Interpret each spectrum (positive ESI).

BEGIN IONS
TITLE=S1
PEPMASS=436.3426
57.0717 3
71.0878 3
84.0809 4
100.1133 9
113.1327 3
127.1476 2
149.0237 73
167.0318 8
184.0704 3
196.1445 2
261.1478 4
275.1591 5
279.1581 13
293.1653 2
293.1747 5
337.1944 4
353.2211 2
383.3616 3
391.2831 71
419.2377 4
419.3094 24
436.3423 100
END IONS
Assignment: Neutral losses: C2H7N to 391.2831. Best ion formula, uncertain: C26H46NO4+. A better scan would help confirm this. Confidence 0.70. tR 4.9 min.
Structure candidates for C26H42O4 [M+NH4]+, most likely first: Dinonyl phthalate, CCCCCCCCCOC(=O)c1ccccc1C(=O)OCCCCCCCCC, p=14% | Octyl decyl phthalate, CCCCCCCCCCOC(=O)c1ccccc1C(=O)OCCCCCCCC, p=9% | 1-O-heptyl 2-O-undecyl benzene-1,2-dicarboxylate, CCCCCCCCCCCOC(=O)c1ccccc1C(=O)OCCCCCCC, p=5% | 2-octadecoxycarbonylbenzoic acid, CCCCCCCCCCCCCCCCCCOC(=O)c1ccccc1C(=O)O, p=3% | none of these, p=69%

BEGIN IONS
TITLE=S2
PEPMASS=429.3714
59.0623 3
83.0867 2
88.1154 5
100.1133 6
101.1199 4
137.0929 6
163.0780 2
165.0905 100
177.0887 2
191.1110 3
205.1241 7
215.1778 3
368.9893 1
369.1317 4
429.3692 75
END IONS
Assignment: By mass alone: 100.1133 C6H14N+. Ranked ion formulas (unconfirmed): C29H49O2+ (33% of fragment height). tR 4.9 min.

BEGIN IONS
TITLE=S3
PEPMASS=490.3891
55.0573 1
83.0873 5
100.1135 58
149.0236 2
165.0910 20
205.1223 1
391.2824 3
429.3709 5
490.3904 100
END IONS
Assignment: Ion formula C30H52NO4+; adduct and structure open. A better scan would help confirm this. tR 5.4 min.

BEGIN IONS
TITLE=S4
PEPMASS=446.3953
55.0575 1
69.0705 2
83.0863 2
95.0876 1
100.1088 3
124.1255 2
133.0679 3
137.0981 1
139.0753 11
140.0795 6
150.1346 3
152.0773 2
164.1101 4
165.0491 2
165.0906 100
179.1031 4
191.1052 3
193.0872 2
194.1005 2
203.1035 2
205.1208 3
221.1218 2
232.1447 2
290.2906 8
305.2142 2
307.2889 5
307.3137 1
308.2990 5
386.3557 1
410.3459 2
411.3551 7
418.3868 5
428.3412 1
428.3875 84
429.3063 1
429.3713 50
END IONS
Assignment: Ranked ion formulas (unconfirmed): C24H52N3O4+ (63% of fragment height). tR 5.0 min.

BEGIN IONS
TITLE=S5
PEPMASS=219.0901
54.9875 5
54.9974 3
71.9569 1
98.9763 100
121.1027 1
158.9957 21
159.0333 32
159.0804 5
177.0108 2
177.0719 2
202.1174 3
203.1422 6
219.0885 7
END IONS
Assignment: Likely metal adduct ion. Confidence 0.71. tR 4.9 min.

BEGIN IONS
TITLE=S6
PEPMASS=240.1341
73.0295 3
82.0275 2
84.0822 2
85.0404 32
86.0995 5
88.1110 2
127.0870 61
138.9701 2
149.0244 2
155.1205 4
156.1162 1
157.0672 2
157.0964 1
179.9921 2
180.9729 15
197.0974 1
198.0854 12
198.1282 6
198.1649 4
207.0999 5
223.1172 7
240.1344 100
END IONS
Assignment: By mass alone: 85.0404 C3H5N2O+. Ranked ion formulas (unconfirmed): C11H18N3O3+ (38% of fragment height). tR 4.9 min.

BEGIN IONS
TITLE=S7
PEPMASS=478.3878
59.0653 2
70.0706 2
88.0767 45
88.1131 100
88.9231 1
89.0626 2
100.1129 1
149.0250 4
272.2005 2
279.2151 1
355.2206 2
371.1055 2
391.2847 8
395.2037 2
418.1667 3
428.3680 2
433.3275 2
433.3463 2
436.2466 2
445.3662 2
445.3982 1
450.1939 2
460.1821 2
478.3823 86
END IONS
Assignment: By mass alone: 88.1131 C5H14N+, 88.0767 C4H10NO+. Ranked ion formulas (unconfirmed): C29H52NO4+ (51% of fragment height). tR 4.9 min.

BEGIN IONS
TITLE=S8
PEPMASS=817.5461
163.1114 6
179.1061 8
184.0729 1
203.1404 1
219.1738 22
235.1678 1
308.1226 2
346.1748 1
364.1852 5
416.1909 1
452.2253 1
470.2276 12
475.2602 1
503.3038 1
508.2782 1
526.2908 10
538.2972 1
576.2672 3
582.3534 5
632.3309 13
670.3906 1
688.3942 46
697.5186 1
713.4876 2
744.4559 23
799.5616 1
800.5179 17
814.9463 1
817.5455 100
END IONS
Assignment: Neutral losses: NH3 to 800.5179. Best ion formula, uncertain: C48H73N4O7+. A better scan would help confirm this. Confidence 0.66. tR 5.0 min.

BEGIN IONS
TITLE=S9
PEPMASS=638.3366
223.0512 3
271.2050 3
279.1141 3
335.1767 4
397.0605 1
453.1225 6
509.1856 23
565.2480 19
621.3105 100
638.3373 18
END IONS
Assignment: Neutral losses: NH3 to 621.3105. Best ion formula, uncertain: C33H54NO7P2+. Confidence 0.59. tR 4.9 min.
Structure candidates for C33H50O7P2 [M+NH4]+, most likely first: CC(C)(C)c1ccc(OP2OCC3(CO2)COP(=O)(Oc2ccc(C(C)(C)C)cc2C(C)(C)C)OC3)c(C(C)(C)C)c1, p=39% | none of these, p=61%

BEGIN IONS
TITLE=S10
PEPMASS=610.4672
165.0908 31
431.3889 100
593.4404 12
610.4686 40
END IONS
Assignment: Neutral losses: NH3 to 593.4404. Tentatively Cc1c(C)c2c(c(C)c1OC1OC(CO)C(O)C(O)C1O)CCC(C)(CCCC(C)CCCC(C)CCCC(C)C)O2 or a related isomer (C35H60O7, [M+NH4]+). Likely class: Prenol lipids. Confidence 0.68. tR 4.9 min.
Structure candidates for C35H60O7 [M+NH4]+, most likely first: Cc1c(C)c2c(c(C)c1OC1OC(CO)C(O)C(O)C1O)CCC(C)(CCCC(C)CCCC(C)CCCC(C)C)O2, p=68% | Cc1c(C)c2c(c(C)c1OC1OC(C(O)CO)C(O)C1O)CCC(C)(CCCC(C)CCCC(C)CCCC(C)C)O2, p=5% | none of these, p=27%

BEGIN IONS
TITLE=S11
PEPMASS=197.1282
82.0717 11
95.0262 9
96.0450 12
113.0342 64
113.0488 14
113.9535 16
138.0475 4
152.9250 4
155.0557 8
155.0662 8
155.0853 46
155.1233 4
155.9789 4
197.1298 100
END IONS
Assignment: Best ion formula, uncertain: C10H17N2O2+. A better scan would help confirm this. tR 5.0 min.

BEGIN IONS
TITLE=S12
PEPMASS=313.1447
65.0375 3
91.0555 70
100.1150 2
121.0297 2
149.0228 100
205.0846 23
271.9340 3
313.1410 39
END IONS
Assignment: Likely Benzyl butyl phthalate, CCCCOC(=O)c1ccccc1C(=O)OCc1ccccc1 or a close isomer (C19H20O4, [M+H]+). A better scan would help confirm this. Confidence 0.76. tR 4.9 min.
Structure candidates for C19H20O4 [M+H]+, most likely first: Benzyl butyl phthalate, CCCCOC(=O)c1ccccc1C(=O)OCc1ccccc1, p=76% | none of these, p=24%

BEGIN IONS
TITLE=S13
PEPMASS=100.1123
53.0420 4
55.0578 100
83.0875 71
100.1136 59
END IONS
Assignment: Ion formula C6H14N+; adduct and structure open. tR 5.1 min.

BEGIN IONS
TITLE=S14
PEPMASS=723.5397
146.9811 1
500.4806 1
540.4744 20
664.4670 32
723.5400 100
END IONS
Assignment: Neutral losses: C3H9N to 664.4670. A weak lead: SM 34:2;O2, C39H77N2O6P, [M+Na]+. Confidence 0.55. tR 5.2 min.

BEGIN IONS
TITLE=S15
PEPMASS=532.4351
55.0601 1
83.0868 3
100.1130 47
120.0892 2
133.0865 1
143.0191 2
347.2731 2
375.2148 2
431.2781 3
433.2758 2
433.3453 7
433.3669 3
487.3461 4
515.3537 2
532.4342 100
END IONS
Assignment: By mass alone: 100.1130 C6H14N+. Ranked ion formulas (unconfirmed): C33H58NO4+ (45% of fragment height). tR 4.9 min.

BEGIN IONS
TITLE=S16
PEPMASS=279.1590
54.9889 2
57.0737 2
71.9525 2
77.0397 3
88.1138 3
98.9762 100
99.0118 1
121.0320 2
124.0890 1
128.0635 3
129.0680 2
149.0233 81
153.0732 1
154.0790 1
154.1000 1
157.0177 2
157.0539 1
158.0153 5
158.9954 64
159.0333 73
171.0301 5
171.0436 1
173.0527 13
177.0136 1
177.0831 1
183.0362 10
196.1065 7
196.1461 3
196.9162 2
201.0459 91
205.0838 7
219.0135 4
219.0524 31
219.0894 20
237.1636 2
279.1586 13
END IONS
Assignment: Likely calcium adduct ion: CaC10H27N2O4+. Confidence 0.73. tR 4.9 min.

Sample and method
Source: Homo sapiens
Material: plasma
Method: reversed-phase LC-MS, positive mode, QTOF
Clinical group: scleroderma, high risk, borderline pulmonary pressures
Treatment: rest
Dataset: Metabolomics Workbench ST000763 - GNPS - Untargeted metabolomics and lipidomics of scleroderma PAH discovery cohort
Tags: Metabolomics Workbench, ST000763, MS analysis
